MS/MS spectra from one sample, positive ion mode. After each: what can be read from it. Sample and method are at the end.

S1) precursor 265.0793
265.080/100 [C10H14N2NaO5+ (precursor)] 149.032/86 [C5H6N2NaO2+] 162.991/11 122.072/10 98.976/10 139.037/8 [C5H8NaO3+] 116.986/6 158.997/6 166.917/5 177.007/5 71.912/4 164.922/4 144.048/4 262.009/4 71.976/4
Call: Likely Thymidine, Cc1cn(C2CC(O)C(CO)O2)c(=O)[nH]c1=O (C10H14N2O5, [M+Na]+). Class: Pyrimidine nucleosides. A better scan would help confirm this. Observed at 0.5 min.
Possible structures for C10H14N2O5 [M+Na]+ (probability): Thymidine, Cc1cn(C2CC(O)C(CO)O2)c(=O)[nH]c1=O 76%; other 24%

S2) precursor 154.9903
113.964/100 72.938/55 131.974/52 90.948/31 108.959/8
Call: Likely inorganic or metal-containing ion. Observed at 0.1 min.

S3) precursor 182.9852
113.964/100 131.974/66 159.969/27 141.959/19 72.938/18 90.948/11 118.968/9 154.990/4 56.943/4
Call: Likely inorganic or metal-containing ion. Observed at 0.1 min.

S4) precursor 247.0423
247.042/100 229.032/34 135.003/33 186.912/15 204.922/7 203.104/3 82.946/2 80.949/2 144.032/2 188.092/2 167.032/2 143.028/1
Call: C7H12NaO8+; most likely C7H12O8 as [M+Na]+. No structure assigned. Observed at 0.3 min.

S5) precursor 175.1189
70.066/100 [C4H8N+] 175.119/63 [C6H15N4O2+ (precursor)] 60.056/62 116.071/59 [C5H10NO2+ (CH5N3 lost)] 130.098/22 [C5H12N3O+ (CH3NO lost)] 158.092/18 [C6H12N3O2+ (NH3 lost)] 112.087/8 [C5H10N3+ (CH5NO2 lost)] 72.081/5 [C4H10N+]
Call: [M+H]+ of C6H14N4O2; best candidate, uncertain: Arginine, NC(N)=NCCCC(N)C(=O)O. Class: Carboxylic acids and derivatives. Observed at 0.3 min.
Possible structures for C6H14N4O2 [M+H]+ (probability): Arginine, NC(N)=NCCCC(N)C(=O)O 70%; other 30%

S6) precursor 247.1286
72.081/100 [C4H10N+ valine immonium] 118.087/82 [C5H12NO2+ (*NC(C(=O)O)C(C)C)] 84.045/44 [C4H6NO+] 184.097/29 [C9H14NO3+ (CH5NO2 lost)] 230.102/17 [C10H16NO5+ (NH3 lost)] 130.050/17 [C5H8NO3+ (*C(=O)CCC(N)C(=O)O)] 247.129/15 [C10H19N2O5+ (precursor)] 156.102/6 [C8H14NO2+ (C2H5NO3 lost)]
Call: Likely gamma-glutamylvaline, CC(C)C(NC(=O)CCC(N)C(=O)O)C(=O)O (C10H18N2O5, [M+H]+). Class: Carboxylic acids and derivatives. Observed at 0.5 min.
Possible structures for C10H18N2O5 [M+H]+ (probability): gamma-glutamylvaline, CC(C)C(NC(=O)CCC(N)C(=O)O)C(=O)O 71%; 2-amino-5-[[(1S)-1-carboxybutyl]amino]-5-oxopentanoic acid, CCCC(NC(=O)CCC(N)C(=O)O)C(=O)O 4%; other 25%

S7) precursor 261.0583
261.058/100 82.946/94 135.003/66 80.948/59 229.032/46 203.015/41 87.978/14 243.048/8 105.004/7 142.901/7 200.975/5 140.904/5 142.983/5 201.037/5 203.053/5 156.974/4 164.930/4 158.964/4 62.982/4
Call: C8H14NaO8+; most likely C8H14O8 as [M+Na]+. No structure assigned. Observed at 0.3 min.

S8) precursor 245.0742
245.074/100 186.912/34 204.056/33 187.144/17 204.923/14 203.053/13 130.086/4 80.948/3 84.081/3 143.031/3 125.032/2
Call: Best ion formula, uncertain: C7H14N2NaO6+. Observed at 0.3 min.

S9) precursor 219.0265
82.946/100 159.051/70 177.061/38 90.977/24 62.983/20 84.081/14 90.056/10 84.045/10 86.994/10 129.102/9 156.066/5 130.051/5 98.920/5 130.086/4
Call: Low-mass fragments fit 90.056 C3H8NO2+, 84.045 C4H6NO+. No confident formula. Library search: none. Observed at 0.3 min.

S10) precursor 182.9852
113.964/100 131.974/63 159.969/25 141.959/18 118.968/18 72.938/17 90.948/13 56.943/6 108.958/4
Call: Likely inorganic or metal-containing ion. Observed at 0.6 min.

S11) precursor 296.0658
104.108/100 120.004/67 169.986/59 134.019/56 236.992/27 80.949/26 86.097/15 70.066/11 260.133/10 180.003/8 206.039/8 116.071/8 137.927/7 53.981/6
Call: Composition C8H20KNO6P+; not identified further. A better scan would help confirm this. Observed at 0.3 min.

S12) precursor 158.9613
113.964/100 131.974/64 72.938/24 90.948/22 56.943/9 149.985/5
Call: Likely inorganic or metal-containing ion. Observed at 0.2 min.

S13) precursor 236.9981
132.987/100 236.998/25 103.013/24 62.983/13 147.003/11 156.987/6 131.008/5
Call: Likely inorganic or metal-containing ion. A better scan would help confirm this. Observed at 0.4 min.

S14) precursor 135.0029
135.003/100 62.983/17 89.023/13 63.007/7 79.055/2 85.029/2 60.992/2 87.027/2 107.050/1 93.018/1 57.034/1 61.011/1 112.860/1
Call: No confident formula. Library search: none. Observed at 0.4 min.

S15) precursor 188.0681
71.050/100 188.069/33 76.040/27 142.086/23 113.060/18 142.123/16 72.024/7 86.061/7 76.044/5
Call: Low-mass fragments fit 113.060 C6H9O2+, 86.061 C4H8NO+, 76.040 C2H6NO2+. No confident formula. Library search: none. Observed at 0.5 min.

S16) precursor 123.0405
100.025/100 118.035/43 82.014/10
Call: Likely magnesium adduct ion: MgC4H7N2O+. Observed at 0.2 min.

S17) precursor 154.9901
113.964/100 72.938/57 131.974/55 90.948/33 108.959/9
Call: Likely inorganic or metal-containing ion. Observed at 0.4 min.

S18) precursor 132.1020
86.097/100 [C5H12N+ (CH2O2 lost)] 90.055/31 [C3H8NO2+ (C3H6 lost)]
Call: Tentatively Leucine, CC(C)CC(N)C(=O)O or a related isomer (C6H13NO2, [M+H]+). Class: Carboxylic acids and derivatives. Observed at 0.4 min.
Possible structures for C6H13NO2 [M+H]+ (probability): Leucine, CC(C)CC(N)C(=O)O 55%; Isoleucine, CCC(C)C(N)C(=O)O 6%; other 39%

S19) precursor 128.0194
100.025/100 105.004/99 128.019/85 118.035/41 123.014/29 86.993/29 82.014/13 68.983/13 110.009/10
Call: Likely magnesium adduct ion: MgC3H6NO3+. Observed at 0.2 min.

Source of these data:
Organism: Mus musculus
Acquired on: Q Exactive
Sample metadata: material: blood serum; method: C18 RP UHPLC, Q Exactive, positive mode; treatment: LCMV infection (lymphocytic choriomeningitis virus); extract: 80% methanol
Project: Lab Serum Samples 11122019
Repository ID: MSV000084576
